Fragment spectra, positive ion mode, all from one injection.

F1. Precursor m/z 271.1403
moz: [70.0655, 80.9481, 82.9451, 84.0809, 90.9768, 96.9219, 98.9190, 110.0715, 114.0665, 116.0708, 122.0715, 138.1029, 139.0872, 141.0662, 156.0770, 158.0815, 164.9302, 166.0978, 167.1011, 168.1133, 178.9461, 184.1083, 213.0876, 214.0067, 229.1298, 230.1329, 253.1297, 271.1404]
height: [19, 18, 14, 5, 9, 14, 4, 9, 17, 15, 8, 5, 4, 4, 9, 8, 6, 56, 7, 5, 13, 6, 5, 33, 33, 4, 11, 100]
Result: [M+H]+ of C11H18N4O4; best candidate, uncertain: CC(=O)NC(CCCNc1nc(O)c(C)[nH]1)C(=O)O. (p = 0.57). Retention time: 17 s.
Peaks: 70.0655 C4H8N+; 84.0809 C5H10N+; 110.0715 C5H8N3+; 114.0665 C4H8N3O+; 116.0708 C5H10NO2+; 122.0715 C6H8N3+; 138.1029 C7H12N3+; 139.0872 C7H11N2O+; 141.0662 C6H9N2O2+; 156.0770 C6H10N3O2+; 158.0815 C7H12NO3+; 166.0978 C8H12N3O+; 168.1133 C8H14N3O+; 184.1083 C8H14N3O2+ (loss of C3H5NO2); 213.0876 C9H13N2O4+ (loss of C2H6N2); 229.1298 C9H17N4O3+ (loss of C2H2O); 253.1297 C11H17N4O3+ (loss of H2O); 271.1404 precursor
Possible structures for C11H18N4O4 [M+H]+ (probability): CC(=O)NC(CCCNc1nc(O)c(C)[nH]1)C(=O)O (57%); something else (43%)

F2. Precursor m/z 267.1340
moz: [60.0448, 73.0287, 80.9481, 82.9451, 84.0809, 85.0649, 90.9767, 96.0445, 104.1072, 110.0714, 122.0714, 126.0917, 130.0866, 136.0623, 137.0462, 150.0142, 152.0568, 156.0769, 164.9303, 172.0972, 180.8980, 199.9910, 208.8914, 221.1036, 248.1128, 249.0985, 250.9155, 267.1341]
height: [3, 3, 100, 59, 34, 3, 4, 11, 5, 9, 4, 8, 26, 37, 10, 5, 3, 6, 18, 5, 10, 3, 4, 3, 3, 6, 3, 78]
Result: Best ion formula, uncertain: C13H19N2O4+. A better scan would help confirm this. Retention time: 17 s.

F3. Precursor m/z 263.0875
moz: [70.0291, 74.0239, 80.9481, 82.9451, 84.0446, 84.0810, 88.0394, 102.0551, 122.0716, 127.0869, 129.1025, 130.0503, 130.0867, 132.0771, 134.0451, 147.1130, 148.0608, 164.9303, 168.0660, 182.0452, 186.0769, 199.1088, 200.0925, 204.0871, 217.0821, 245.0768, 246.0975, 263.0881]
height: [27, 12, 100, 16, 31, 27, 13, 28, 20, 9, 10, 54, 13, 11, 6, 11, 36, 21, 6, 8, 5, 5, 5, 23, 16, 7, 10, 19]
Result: Composition C9H15N2O7+; not identified further. (p = 1.00). Retention time: 18 s.
Peaks: 70.0291 C3H4NO+; 74.0239 C2H4NO2+; 84.0446 C4H6NO+; 84.0810 C5H10N+; 88.0394 C3H6NO2+; 102.0551 C4H8NO2+; 127.0869 C6H11N2O+; 129.1025 C6H13N2O+; 130.0503 C5H8NO3+; 130.0867 C6H12NO2+; 134.0451 C4H8NO4+; 147.1130 C6H15N2O2+; 148.0608 C5H10NO4+; 168.0660 C8H10NO3+ (loss of CH5NO4); 182.0452 C8H8NO4+ (loss of CH7NO3); 186.0769 C8H12NO4+ (loss of CH3NO3); 204.0871 C8H14NO5+ (loss of CHNO2); 217.0821 C8H13N2O5+ (loss of CH2O2); 245.0768 C9H13N2O6+ (loss of H2O); 263.0881 precursor

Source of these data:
Sample origin: Mus musculus
Acquired on: Q Exactive
Treatment: mono-colonized with Bacteroides vulgatus
Material: feces
Title: Mono-Colonized GF Reporter Mice
MassIVE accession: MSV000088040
